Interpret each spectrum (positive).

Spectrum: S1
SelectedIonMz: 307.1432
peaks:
  81.069: 6  # C6H9+
  83.084: 5  # C6H11+
  97.099: 5
  107.084: 8
  125.093: 12
  149.008: 8  # C4H5O6+ (loss of C9H18O2)
  153.018: 11  # C7H5O4+ (loss of C6H18O4)
  171.029: 12
  189.041: 15  # C7H9O6+ (loss of C6H14O2)
  197.045: 5
  199.061: 9
  207.051: 7  # C7H11O7+ (loss of C6H12O)
  209.045: 16  # C10H9O5+ (loss of C3H14O3)
  215.056: 5
  217.070: 13  # C9H13O6+ (loss of C4H10O2)
  227.055: 51  # C10H11O6+ (loss of C3H12O2)
  231.050: 6
  235.081: 9  # C9H15O7+ (loss of C4H8O)
  245.065: 100  # C10H13O7+ (loss of C3H10O)
  246.070: 7
  263.075: 60  # C10H15O8+ (loss of C3H8)
  301.091: 6
Tentative composition C13H23O8+. The call may need more than this one scan. It comes off at 5.7 min.

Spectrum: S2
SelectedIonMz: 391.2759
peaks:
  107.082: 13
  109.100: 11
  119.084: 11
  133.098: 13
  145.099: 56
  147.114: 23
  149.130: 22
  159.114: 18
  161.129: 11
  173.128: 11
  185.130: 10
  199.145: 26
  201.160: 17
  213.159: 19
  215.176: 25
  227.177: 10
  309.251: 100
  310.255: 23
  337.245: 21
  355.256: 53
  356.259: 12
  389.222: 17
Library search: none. No formula scored well. Losses from the precursor: 2 H2O to 355.256, 3 H2O to 337.245. It comes off at 5.7 min.

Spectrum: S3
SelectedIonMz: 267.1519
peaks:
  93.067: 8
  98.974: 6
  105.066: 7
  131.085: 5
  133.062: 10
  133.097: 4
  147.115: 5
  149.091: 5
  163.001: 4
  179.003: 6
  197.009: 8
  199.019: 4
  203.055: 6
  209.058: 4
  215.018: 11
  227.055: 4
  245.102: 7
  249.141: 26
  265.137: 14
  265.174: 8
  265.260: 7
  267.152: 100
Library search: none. No formula scored well. Losses from the precursor: H2O to 249.141. Fragments with one fitting formula: 149.091 C5H13N2O3+. It comes off at 5.5 min.

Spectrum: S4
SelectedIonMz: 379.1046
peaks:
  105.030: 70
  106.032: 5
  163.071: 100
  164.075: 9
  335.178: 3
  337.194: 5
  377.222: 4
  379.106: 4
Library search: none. No formula scored well. It comes off at 6.6 min.

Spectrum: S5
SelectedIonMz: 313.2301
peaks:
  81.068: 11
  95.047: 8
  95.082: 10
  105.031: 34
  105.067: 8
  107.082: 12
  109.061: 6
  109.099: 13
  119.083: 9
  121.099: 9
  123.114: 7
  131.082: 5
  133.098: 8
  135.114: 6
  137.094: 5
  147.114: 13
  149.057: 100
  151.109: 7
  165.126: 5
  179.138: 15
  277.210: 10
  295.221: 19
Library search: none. No formula scored well. Losses from the precursor: H2O to 295.221, 2 H2O to 277.210. It comes off at 5.9 min.

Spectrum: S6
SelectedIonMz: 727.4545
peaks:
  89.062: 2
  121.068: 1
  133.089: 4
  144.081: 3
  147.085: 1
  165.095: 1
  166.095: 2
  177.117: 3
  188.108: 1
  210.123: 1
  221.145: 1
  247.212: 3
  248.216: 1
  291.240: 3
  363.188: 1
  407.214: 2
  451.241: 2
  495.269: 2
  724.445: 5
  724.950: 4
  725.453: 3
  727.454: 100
Tentative composition C37H68NaO12+. This ion alone may not settle the call. It comes off at 6.9 min.

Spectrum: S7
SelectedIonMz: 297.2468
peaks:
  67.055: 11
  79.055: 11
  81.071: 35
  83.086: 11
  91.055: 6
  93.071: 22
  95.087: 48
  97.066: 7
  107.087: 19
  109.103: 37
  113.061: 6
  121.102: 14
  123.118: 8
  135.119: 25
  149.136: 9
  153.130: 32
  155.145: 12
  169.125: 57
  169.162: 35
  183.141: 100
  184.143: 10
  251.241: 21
Composition C18H33O3+; not identified further. It comes off at 7.0 min.

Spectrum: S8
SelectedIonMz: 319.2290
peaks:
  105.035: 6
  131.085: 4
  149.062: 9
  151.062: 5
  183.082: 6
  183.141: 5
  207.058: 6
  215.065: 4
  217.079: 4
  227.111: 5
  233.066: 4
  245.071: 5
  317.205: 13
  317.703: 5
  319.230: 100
Tentative composition C20H31O3+. This scan alone may not settle the call. It comes off at 7.0 min.

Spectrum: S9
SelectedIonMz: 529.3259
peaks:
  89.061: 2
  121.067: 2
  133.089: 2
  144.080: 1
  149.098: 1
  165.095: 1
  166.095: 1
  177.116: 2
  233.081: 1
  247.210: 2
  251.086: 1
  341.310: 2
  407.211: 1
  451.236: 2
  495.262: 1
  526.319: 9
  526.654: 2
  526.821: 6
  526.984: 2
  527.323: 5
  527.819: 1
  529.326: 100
Composition C26H51NaO7P+; not identified further. This ion alone may not settle the call. It comes off at 7.0 min.

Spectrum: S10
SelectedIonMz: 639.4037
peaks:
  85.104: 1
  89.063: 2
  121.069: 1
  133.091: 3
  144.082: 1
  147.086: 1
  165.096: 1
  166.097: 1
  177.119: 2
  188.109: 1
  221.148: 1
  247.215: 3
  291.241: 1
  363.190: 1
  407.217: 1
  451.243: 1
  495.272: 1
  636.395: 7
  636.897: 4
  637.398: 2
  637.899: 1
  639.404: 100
Tentative composition C33H60NaO10+. This ion alone may not settle the call. It comes off at 7.0 min.

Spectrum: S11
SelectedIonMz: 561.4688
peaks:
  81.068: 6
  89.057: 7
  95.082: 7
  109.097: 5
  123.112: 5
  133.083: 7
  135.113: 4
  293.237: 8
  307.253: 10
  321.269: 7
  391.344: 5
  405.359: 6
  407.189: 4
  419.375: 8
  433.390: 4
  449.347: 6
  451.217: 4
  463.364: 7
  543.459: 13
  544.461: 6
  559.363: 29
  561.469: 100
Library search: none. No formula scored well. Losses from the precursor: H2O to 543.459. It comes off at 6.8 min.

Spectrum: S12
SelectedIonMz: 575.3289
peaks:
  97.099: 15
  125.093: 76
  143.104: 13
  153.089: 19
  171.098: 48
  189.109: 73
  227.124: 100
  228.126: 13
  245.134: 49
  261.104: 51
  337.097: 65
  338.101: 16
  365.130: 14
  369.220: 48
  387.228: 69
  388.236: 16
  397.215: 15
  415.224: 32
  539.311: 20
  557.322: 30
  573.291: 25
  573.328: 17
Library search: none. No formula scored well. Losses from the precursor: H2O to 557.322, 2 H2O to 539.311. It comes off at 5.7 min.

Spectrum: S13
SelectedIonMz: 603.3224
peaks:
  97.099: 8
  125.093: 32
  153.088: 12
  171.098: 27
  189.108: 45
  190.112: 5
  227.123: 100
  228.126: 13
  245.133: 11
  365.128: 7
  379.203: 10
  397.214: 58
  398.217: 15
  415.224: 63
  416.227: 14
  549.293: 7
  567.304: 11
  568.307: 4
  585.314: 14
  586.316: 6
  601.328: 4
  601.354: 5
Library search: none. No formula scored well. Losses from the precursor: H2O to 585.314, 2 H2O to 567.304. It comes off at 5.8 min.

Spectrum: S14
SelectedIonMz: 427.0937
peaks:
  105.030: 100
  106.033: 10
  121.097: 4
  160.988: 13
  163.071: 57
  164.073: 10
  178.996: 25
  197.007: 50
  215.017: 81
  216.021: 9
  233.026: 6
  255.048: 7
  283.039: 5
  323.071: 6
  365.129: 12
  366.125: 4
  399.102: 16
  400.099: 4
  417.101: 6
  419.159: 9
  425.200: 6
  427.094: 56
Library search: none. Ranked ion formulas (unconfirmed): C16H19N4O8S+ 0.09. Losses from the precursor: CO to 399.102. It comes off at 6.6 min.

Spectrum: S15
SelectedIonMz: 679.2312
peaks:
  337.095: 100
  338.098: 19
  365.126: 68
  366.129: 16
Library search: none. Ranked ion formulas (unconfirmed): C43H35O8+ 0.10. It comes off at 6.5 min.

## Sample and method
Organism or sample type: Homo sapiens
MS platform: impact
Method: C18 reverse phase, positive ESI, Bruker Maxis Impact
Clinical group: healthy
Extract: methanol-water (1:1)
Material: feces
Dataset: SEED Grants - - Fecal
